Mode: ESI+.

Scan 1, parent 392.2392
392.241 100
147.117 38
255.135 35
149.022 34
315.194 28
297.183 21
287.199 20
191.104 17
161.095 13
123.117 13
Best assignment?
Best ion formula, uncertain: C22H34NO5+. RT = 7.4 min.
Fragment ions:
  m/z 392.241 precursor
  m/z 315.194 C20H27O3+ (C2H7NO2 lost)
  m/z 297.183 C20H25O2+ (C2H9NO3 lost)
  m/z 287.199 C19H27O2+
  m/z 191.104 C12H15O2+
  m/z 161.095 C11H13O+
  m/z 149.022 C8H5O3+
  m/z 147.117 C11H15+
  m/z 123.117 C9H15+

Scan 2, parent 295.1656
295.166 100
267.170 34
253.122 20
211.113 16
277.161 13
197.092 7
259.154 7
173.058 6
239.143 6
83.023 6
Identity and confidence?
Best ion formula, uncertain: C20H23O2+. This scan alone may not settle the call. RT = 7.5 min.
Fragment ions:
  m/z 295.166 precursor
  m/z 277.161 C20H21O+ (H2O lost)
  m/z 253.122 C17H17O2+ (C3H6 lost)
  m/z 239.143 C17H19O+ (C3H4O lost)
  m/z 211.113 C15H15O+ (C5H8O lost)
  m/z 173.058 C11H9O2+

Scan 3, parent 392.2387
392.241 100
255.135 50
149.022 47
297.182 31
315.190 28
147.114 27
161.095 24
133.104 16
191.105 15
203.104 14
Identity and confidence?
C22H34NO5+; most likely C22H30O5 as [M+NH4]+. No structure assigned. This scan alone may not settle the call. RT = 7.4 min.
Fragment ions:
  m/z 392.241 precursor
  m/z 297.182 C20H25O2+ (C2H9NO3 lost)
  m/z 191.105 C12H15O2+
  m/z 161.095 C11H13O+
  m/z 149.022 C8H5O3+

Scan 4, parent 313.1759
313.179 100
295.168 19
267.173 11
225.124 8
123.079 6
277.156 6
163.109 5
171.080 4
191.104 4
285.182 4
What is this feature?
Best ion formula, uncertain: C20H25O3+. May be an in-source fragment. RT = 7.4 min.
Fragment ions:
  m/z 313.179 precursor
  m/z 295.168 C20H23O2+ (H2O lost)
  m/z 285.182 C19H25O2+ (CO lost)
  m/z 277.156 C20H21O+ (2 H2O lost)
  m/z 267.173 C19H23O+ (CH2O2 lost)
  m/z 191.104 C12H15O2+
  m/z 171.080 C12H11O+
  m/z 163.109 C11H15O+
  m/z 123.079 C8H11O+

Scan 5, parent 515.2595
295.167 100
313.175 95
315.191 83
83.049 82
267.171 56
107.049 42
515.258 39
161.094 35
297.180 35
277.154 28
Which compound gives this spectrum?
Best ion formula, uncertain: C29H39O8+. This scan alone may not settle the call. RT = 7.5 min.
Fragment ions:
  m/z 515.258 precursor
  m/z 315.191 C20H27O3+
  m/z 295.167 C20H23O2+
  m/z 267.171 C19H23O+
  m/z 107.049 C7H7O+
  m/z 83.049 C5H7O+

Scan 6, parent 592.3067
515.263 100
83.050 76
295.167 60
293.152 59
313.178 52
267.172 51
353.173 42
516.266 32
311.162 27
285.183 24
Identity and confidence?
C31H46NO10+; most likely C31H42O10 as [M+NH4]+. No structure assigned. This scan alone may not settle the call. RT = 7.5 min.
Fragment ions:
  m/z 515.263 C29H39O8+ (C2H7NO2 lost)
  m/z 353.173 C22H25O4+
  m/z 313.178 C20H25O3+
  m/z 311.162 C20H23O3+
  m/z 295.167 C20H23O2+
  m/z 293.152 C20H21O2+
  m/z 285.183 C19H25O2+
  m/z 267.172 C19H23O+
  m/z 83.050 C5H7O+

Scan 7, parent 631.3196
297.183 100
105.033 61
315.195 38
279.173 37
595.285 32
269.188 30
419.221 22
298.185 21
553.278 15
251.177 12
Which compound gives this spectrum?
Best ion formula, uncertain: C33H47N2O10+. Another ion of the same compound would help confirm this. RT = 7.4 min.
Fragment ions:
  m/z 315.195 C20H27O3+
  m/z 105.033 C7H5O+

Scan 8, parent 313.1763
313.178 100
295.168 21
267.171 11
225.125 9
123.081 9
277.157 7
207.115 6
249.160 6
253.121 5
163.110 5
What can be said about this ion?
Best ion formula, uncertain: C20H25O3+. This scan alone may not settle the call. RT = 7.4 min.
Fragment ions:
  m/z 313.178 precursor
  m/z 295.168 C20H23O2+ (H2O lost)
  m/z 277.157 C20H21O+ (2 H2O lost)
  m/z 267.171 C19H23O+ (CH2O2 lost)
  m/z 253.121 C17H17O2+ (C3H8O lost)
  m/z 225.125 C16H17O+ (C4H8O2 lost)
  m/z 207.115 C16H15+
  m/z 163.110 C11H15O+
  m/z 123.081 C8H11O+

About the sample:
Acquired on: Maxis II q-TOF
Preparation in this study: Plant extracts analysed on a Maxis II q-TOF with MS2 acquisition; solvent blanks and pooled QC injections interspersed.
Run type: pooled QC
Study: Various plant parts
